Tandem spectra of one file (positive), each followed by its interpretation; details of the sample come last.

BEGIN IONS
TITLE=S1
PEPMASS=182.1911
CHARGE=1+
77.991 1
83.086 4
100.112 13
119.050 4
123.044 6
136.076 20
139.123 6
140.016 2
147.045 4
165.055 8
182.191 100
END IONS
Ion formula C12H24N+; adduct and structure open. Eluted at 22 s. CE 30.

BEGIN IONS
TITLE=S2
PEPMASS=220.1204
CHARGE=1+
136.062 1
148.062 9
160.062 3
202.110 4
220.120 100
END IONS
[M+H]+ of C10H13N5O; best candidate, uncertain: Zeatin, CC(=CCNc1nc[nH]c2ncnc1-2)CO. Confidence 0.55. Eluted at 25 s. CE 30.
Possible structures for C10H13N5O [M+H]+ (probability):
Zeatin, CC(=CCNc1nc[nH]c2ncnc1-2)CO (0.55)
3-ethyl-1-(7H-purin-6-yl)azetidin-3-ol, CCC1(O)CN(c2ncnc3nc[nH]c23)C1 (0.08)
1-(7H-purin-6-yl)piperidin-4-ol, OC1CCN(c2ncnc3nc[nH]c23)CC1 (0.05)
not listed (0.32)
Assigned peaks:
220.120 C10H14N5O+ (precursor)
202.110 C10H12N5+ (loss of H2O)
160.062 C7H6N5+ (loss of C3H8O)
148.062 C6H6N5+ (loss of C4H8O)
136.062 C5H6N5+ (loss of C5H8O)

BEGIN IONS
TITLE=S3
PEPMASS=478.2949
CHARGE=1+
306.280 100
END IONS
Tentatively GP-NAE 18:2, CCCCCC=CCC=CCCCCCCCC(=O)NCCOP(=O)(O)OCC(O)CO or a related isomer (C23H44NO7P, [M+H]+). Class: Glycerophospholipids. Confidence 0.67. Eluted at 45 s. CE 30.
Possible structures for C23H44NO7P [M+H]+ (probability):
GP-NAE 18:2, CCCCCC=CCC=CCCCCCCCC(=O)NCCOP(=O)(O)OCC(O)CO (0.67)
not listed (0.33)
Assigned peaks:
306.280 C20H36NO+ (loss of C3H9O6P)

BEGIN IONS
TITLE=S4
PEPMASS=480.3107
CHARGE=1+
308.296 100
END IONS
Ion formula probably C23H47NO7P+. Class: Glycerophospholipids. Confidence 0.78. Eluted at 61 s. CE 30.
Possible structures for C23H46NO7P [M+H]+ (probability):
GP-NAE 18:1, CCCCCCCCC=CCCCCCCCC(=O)NCCOP(=O)(O)OCC(O)CO (0.62)
not listed (0.38)
Assigned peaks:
308.296 C20H38NO+ (loss of C3H9O6P)

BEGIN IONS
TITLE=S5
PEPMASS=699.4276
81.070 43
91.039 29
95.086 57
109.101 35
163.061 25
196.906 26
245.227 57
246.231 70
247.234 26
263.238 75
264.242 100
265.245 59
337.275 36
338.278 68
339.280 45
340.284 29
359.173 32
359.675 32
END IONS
Small ions: 163.061 C6H11O5+, 109.101 C8H13+, 95.086 C7H11+, 91.039 C3H7O3+, 81.070 C6H9+. Possible markers: 163.061 (hexose oxonium). Eluted at 65 s. CE 30.

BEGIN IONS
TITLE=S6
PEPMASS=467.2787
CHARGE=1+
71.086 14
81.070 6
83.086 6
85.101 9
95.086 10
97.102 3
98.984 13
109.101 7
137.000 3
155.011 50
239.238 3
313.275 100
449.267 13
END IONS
Ion formula probably C22H44O8P+. Confidence 0.68. Eluted at 69 s. CE 30.
Assigned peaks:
449.267 C22H42O7P+ (loss of H2O)
313.275 C19H37O3+ (loss of C3H7O5P)
155.011 C3H8O5P+
109.101 C8H13+
98.984 H4O4P+
95.086 C7H11+
85.101 C6H13+
83.086 C6H11+
81.070 C6H9+
71.086 C5H11+

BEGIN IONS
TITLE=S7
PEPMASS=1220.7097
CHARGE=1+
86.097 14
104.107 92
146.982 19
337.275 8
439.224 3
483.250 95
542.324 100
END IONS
Small ions: 104.107 C5H14NO+, 86.097 C5H12N+. Possible markers: 104.107 (choline). Eluted at 70 s. CE 30.

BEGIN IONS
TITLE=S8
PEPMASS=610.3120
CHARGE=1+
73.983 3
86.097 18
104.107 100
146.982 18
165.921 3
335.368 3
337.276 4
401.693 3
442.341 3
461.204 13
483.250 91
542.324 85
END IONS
Small ions: 104.107 C5H14NO+, 86.097 C5H12N+. Possible markers: 104.107 (choline), 86.097 (leucine or isoleucine immonium). Eluted at 73 s. CE 30.

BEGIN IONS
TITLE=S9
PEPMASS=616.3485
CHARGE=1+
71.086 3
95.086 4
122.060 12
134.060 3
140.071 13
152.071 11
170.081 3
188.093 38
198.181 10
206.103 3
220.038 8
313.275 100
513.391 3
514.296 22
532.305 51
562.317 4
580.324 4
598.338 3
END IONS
C27H55NO12P+; most likely C27H54NO12P as [M+H]+. No structure assigned. Class: Glycerophospholipids. Confidence 0.88. Eluted at 80 s. CE 30.
Possible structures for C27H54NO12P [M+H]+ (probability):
CCCCCCCCCCCCCCCC(=O)OCC(O)COP(=O)(O)OCCNCC1(O)OCC(O)C(O)C1O (0.41)
CCCCCCCCCCCCCCCC(=O)OC(CO)COP(=O)(O)OCCNCC1(O)OCC(O)C(O)C1O (0.13)
not listed (0.46)
Assigned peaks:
562.317 C27H49NO9P+ (loss of 3 H2O)
532.305 C26H47NO8P+ (loss of CH8O4)
514.296 C26H45NO7P+ (loss of CH10O5)
313.275 C19H37O3+
220.038 C7H11NO5P+
188.093 C8H14NO4+
152.071 C8H10NO2+
140.071 C7H10NO2+
122.060 C7H8NO+

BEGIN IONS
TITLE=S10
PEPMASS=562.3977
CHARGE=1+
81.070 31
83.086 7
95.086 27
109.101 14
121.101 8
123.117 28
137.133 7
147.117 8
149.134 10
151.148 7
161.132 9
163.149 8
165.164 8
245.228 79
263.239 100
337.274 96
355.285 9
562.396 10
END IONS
Formula candidates: C29H56NO9+ (84% of fragment height). Assuming C29H56NO9+: main product ions: 355.285 C21H39O4+, 337.274 C21H37O3+, 263.239 C18H31O+, 245.228 C18H29+, 165.164 C12H21+, 163.149 C12H19+, 161.132 C12H17+, 151.148 C11H19+, 149.134 C11H17+, 147.117 C11H15+, 137.133 C10H17+, 123.117 C9H15+, 121.101 C9H13+, 109.101 C8H13+, 95.086 C7H11+, 83.086 C6H11+, 81.070 C6H9+. Eluted at 83 s. CE 30.

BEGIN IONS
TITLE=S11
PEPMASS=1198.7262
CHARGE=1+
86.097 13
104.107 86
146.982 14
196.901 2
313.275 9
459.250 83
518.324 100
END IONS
Small ions: 104.107 C5H14NO+, 86.097 C5H12N+. Possible markers: 104.107 (choline). Eluted at 87 s. CE 30.

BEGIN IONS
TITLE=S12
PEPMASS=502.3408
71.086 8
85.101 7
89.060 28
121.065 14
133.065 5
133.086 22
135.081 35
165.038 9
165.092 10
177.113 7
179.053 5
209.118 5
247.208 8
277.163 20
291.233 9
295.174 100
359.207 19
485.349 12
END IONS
Small ions: 165.092 C10H13O2+, 135.081 C9H11O+, 133.086 C6H13O3+, 121.065 C8H9O+, 89.060 C4H9O2+, 85.101 C6H13+, 71.086 C5H11+. Possible markers: 133.086 (polyethylene glycol unit), 89.060 (polyethylene glycol unit). The spectrum may be mixed. Eluted at 103 s. CE 30.

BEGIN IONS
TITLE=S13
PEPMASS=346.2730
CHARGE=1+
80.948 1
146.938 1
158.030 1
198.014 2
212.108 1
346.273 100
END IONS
Ion formula C20H37NNaO2+; adduct and structure open. Another ion of the same compound would help confirm this. Eluted at 108 s. CE 30.

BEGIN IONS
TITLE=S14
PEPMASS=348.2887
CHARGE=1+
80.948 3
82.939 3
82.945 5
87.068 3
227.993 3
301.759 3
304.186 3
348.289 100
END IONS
Ion formula C20H39NNaO2+; adduct and structure open. Another ion of the same compound would help confirm this. Eluted at 143 s. CE 30.

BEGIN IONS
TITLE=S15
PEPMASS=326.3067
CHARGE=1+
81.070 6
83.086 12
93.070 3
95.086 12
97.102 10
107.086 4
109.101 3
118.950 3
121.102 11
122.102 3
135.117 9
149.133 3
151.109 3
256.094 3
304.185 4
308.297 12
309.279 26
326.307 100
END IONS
A weak lead: NAE 18:1, C20H39NO2, [M+H]+. Confidence 0.51. Eluted at 145 s. CE 30.
Assigned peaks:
326.307 C20H40NO2+ (precursor)
309.279 C20H37O2+ (loss of NH3)
308.297 C20H38NO+ (loss of H2O)
149.133 C11H17+ (loss of C9H23NO2)
135.117 C10H15+ (loss of C10H25NO2)
121.102 C9H13+
109.101 C8H13+
107.086 C8H11+
97.102 C7H13+
95.086 C7H11+
93.070 C7H9+
83.086 C6H11+
81.070 C6H9+

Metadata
Organism: Homo sapiens
Acquired on: Thermo Q Exactive Plus Orbitrap
Study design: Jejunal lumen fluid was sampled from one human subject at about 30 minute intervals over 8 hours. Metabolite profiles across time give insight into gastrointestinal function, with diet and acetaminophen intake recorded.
Run details: method: CSH, positive mode; material: jejunum lumen supernatant; time: time point 11; factor: Time point 11
Dataset: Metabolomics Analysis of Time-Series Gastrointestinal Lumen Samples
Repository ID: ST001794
